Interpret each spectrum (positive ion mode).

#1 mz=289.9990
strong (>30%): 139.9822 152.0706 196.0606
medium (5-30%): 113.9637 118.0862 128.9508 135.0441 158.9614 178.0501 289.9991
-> Reads as inorganic or metal-containing ion. This scan alone may not settle the call.

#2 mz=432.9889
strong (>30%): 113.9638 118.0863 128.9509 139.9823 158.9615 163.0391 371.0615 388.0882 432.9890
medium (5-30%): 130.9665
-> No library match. No formula scored well. Low-mass fragments fit 118.0863 C5H12NO2+.

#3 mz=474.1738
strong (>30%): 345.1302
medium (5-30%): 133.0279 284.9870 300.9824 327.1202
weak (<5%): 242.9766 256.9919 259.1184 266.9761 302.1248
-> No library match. Candidate ion formulas, none certain: C22H29NNaO9+, score 0.29. Mass differences fit C5H7NO3 to 345.1302.

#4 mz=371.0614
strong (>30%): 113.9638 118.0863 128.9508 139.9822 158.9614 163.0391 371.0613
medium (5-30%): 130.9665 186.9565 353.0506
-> Composition C15H15O11+; not identified further. This scan alone may not settle the call. Some main peaks are unassigned, so the spectrum may be mixed.

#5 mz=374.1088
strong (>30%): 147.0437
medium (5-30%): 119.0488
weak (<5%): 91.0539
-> Likely Coumaroyl + C6H9O8, O=C(C=Cc1ccc(O)cc1)OC(C(=O)O)C(O)C(O)C(O)C(=O)O or a close isomer (C15H16O10, [M+NH4]+).
Candidates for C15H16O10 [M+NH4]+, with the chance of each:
Coumaroyl + C6H9O8, O=C(C=Cc1ccc(O)cc1)OC(C(=O)O)C(O)C(O)C(O)C(=O)O 0.45
O=C(C=Cc1ccc(OC(=O)C(O)CO)cc1)OOC(=O)C(O)CO 0.03
something else 0.52
Peak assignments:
119.0488 = C8H7O+
147.0437 = C9H7O2+

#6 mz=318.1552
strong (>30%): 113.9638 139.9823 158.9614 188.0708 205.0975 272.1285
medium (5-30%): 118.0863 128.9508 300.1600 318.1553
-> Tentative composition C14H24NO7+. Some main peaks are unassigned, so the spectrum may be mixed.

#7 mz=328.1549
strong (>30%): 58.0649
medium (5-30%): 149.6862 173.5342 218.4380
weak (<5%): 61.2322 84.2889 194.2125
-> C19H22NO4+; most likely C19H22NO4 as [M]+. No structure assigned. This scan alone may not settle the call.
Peak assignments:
58.0649 = C3H8N+

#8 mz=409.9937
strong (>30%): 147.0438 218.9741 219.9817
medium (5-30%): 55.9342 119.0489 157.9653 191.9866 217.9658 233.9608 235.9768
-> Reads as inorganic or metal-containing ion.

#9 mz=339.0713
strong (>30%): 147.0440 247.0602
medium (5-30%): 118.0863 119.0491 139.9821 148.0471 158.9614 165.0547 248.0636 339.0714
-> C15H15O9+; most likely C15H14O9 as [M+H]+. No structure assigned. This scan alone may not settle the call.
Candidates, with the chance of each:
2-O-acetyl-trans-coutaric acid, CC(=O)OC(C(=O)O)C(OC(=O)C=Cc1ccc(O)cc1)C(=O)O as [M+H]+ 0.07
Coumaroyl + C6H9O8, O=C(C=Cc1ccc(O)cc1)OC(C(=O)O)C(O)C(O)C(O)C(=O)O as [M+H-H2O]+ 0.03
something else 0.90
Peak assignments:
119.0491 = C8H7O+
147.0440 = C9H7O2+ loss of C6H8O7
165.0547 = C9H9O3+ loss of C6H6O6
247.0602 = C13H11O5+ loss of C2H4O4
339.0714 = C15H15O9+ (precursor)

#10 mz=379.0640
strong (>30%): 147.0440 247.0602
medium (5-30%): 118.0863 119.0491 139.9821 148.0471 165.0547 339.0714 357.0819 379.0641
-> Tentatively Coumaroyl + C6H9O8, O=C(C=Cc1ccc(O)cc1)OC(C(=O)O)C(O)C(O)C(O)C(=O)O (C15H16O10, [M+Na]+). This scan alone may not settle the call.
Candidates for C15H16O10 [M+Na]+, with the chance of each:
Coumaroyl + C6H9O8, O=C(C=Cc1ccc(O)cc1)OC(C(=O)O)C(O)C(O)C(O)C(=O)O 0.62
something else 0.38
Peak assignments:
119.0491 = C8H7O+
147.0440 = C9H7O2+
165.0547 = C9H9O3+
247.0602 = C13H11O5+ loss of C2H5NaO5
339.0714 = C15H15O9+ loss of HNaO
379.0641 = C15H16NaO10+ (precursor)

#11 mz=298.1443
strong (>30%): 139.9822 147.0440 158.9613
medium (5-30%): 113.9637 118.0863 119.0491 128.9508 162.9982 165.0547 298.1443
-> C18H20NO3+; most likely C18H20NO3 as [M]+. No structure assigned. This scan alone may not settle the call.
Candidates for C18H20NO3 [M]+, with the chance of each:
C[N+]1(C)C=Cc2cc(O)c(O)cc2C1Cc1ccc(O)cc1 0.45
something else 0.55
Peak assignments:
118.0863 = C5H12NO2+ loss of C13H8O
119.0491 = C8H7O+ loss of C10H13NO2
147.0440 = C9H7O2+ loss of C9H13NO
165.0547 = C9H9O3+ loss of C9H11N
298.1443 = C18H20NO3+ (precursor)

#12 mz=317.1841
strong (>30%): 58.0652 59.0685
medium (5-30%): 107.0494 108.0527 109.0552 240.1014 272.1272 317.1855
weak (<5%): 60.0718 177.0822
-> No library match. No formula scored well. Low-mass fragments fit 107.0494 C7H7O+, 58.0652 C3H8N+.

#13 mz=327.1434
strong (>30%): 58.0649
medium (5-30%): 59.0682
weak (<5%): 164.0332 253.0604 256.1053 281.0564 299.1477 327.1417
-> Tentative composition C19H20NO4+. What was isolated is the M+1 isotope of that ion.

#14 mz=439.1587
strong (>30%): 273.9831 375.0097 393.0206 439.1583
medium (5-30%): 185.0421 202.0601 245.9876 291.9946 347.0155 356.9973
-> Composition C19H28NaO10+; not identified further. This scan alone may not settle the call. Some main peaks are unassigned, so the spectrum may be mixed.

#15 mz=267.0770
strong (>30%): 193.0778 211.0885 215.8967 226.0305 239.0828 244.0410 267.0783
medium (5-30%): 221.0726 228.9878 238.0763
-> Tentative composition C15H11N2O3+.

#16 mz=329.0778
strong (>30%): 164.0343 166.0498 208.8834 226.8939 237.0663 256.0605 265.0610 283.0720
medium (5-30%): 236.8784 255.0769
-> C16H13N2O6+; most likely C16H12N2O6 as [M+H]+. No structure assigned.
Peak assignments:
164.0343 = C8H6NO3+ loss of C8H7NO3
166.0498 = C8H8NO3+ loss of C8H5NO3
237.0663 = C14H9N2O2+ loss of C2H4O4
256.0605 = C14H10NO4+ loss of C2H3NO2
265.0610 = C15H9N2O3+ loss of CH2O2 + H2O

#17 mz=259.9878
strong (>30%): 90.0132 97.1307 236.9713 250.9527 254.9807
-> Reads as inorganic or metal-containing ion.

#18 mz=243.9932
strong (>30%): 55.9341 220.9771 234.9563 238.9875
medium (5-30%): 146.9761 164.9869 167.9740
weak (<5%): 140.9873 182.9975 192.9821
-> Reads as inorganic or metal-containing ion.

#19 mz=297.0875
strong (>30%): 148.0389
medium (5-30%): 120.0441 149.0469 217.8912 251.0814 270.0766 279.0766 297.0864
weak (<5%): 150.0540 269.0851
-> [M+H]+ of C16H12N2O4; a weak lead is Oc1cc2[nH]cc(-c3c[nH]c4cc(O)c(O)cc34)c2cc1O or something close to it. Likely class: Indoles and derivatives.
Candidates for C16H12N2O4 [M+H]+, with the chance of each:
Oc1cc2[nH]cc(-c3c[nH]c4cc(O)c(O)cc34)c2cc1O 0.42
7-(5,6-dihydroxy-1H-indol-2-yl)-1H-indole-5,6-diol, Oc1cc2cc(-c3c(O)c(O)cc4cc[nH]c34)[nH]c2cc1O 0.07
3-[(2-hydroxy-1H-indol-3-yl)peroxy]-1H-indol-2-ol, Oc1[nH]c2ccccc2c1OOc1c(O)[nH]c2ccccc12 0.05
4-(5,6-dihydroxy-1H-indol-2-yl)-1H-indole-5,6-diol, Oc1cc2cc(-c3c(O)c(O)cc4[nH]ccc34)[nH]c2cc1O 0.04
2-(5,6-dihydroxy-1H-indol-2-yl)-1H-indole-5,6-diol, Oc1cc2cc(-c3cc4cc(O)c(O)cc4[nH]3)[nH]c2cc1O 0.04
something else 0.38
Peak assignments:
120.0441 = C7H6NO+ loss of C9H7NO3
148.0389 = C8H6NO2+ loss of C8H7NO2
149.0469 = C8H7NO2+•
251.0814 = C15H11N2O2+ loss of CH2O2
279.0766 = C16H11N2O3+ loss of H2O
297.0864 = C16H13N2O4+ (precursor)

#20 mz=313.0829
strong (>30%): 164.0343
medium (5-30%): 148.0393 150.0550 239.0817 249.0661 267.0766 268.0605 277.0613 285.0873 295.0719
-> C16H13N2O5+; most likely C16H12N2O5 as [M+H]+. No structure assigned.
Peak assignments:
148.0393 = C8H6NO2+ loss of C8H7NO3
150.0550 = C8H8NO2+ loss of C8H5NO3
164.0343 = C8H6NO3+ loss of C8H7NO2
239.0817 = C14H11N2O2+ loss of C2H2O3
249.0661 = C15H9N2O2+ loss of CH2O2 + H2O
267.0766 = C15H11N2O3+ loss of CH2O2
268.0605 = C15H10NO4+ loss of CH3NO
285.0873 = C15H13N2O4+ loss of CO

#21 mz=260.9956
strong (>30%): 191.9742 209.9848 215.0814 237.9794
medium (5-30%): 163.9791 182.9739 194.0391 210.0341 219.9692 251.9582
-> Reads as inorganic or metal-containing ion.

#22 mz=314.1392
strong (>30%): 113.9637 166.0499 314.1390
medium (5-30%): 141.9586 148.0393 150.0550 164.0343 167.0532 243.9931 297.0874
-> C18H20NO4+; most likely C18H19NO4 as [M+H]+. No structure assigned.
Peak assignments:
148.0393 = C8H6NO2+ loss of C10H14O2
150.0550 = C8H8NO2+ loss of C10H12O2
164.0343 = C8H6NO3+ loss of C10H14O
166.0499 = C8H8NO3+ loss of C10H12O
314.1390 = C18H20NO4+ (precursor)

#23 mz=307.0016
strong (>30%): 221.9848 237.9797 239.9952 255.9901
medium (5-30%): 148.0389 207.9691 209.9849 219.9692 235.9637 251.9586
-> Reads as inorganic or metal-containing ion.

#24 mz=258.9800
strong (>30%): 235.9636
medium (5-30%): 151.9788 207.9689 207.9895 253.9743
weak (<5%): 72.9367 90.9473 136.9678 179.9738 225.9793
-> Reads as inorganic or metal-containing ion.

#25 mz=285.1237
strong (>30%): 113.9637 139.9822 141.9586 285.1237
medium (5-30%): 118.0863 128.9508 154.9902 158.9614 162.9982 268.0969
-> Composition C16H17N2O3+; not identified further. This scan alone may not settle the call. Some main peaks are unassigned, so the spectrum may be mixed.

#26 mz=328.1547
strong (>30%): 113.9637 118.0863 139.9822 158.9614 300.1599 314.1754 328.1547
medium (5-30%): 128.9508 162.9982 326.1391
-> C19H22NO4+; most likely C19H21NO4 as [M+H]+. No structure assigned. Some main peaks are unassigned, so the spectrum may be mixed.

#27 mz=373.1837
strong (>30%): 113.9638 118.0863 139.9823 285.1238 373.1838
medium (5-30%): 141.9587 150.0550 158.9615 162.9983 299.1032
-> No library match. No formula scored well. Low-mass fragments fit 118.0863 C5H12NO2+.

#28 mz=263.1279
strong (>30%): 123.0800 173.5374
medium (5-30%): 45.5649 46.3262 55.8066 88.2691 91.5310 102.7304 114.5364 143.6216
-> Composition C15H19O4+; not identified further. This scan alone may not settle the call. Some main peaks are unassigned, so the spectrum may be mixed.

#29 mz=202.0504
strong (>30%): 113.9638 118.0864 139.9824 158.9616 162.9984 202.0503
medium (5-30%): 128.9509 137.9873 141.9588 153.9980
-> Composition C11H8NO3+; not identified further. This scan alone may not settle the call. Some main peaks are unassigned, so the spectrum may be mixed.

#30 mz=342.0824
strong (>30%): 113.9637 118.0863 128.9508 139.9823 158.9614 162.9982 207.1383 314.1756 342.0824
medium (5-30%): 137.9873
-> Composition C14H16NO9+; not identified further. This scan alone may not settle the call. Some main peaks are unassigned, so the spectrum may be mixed.
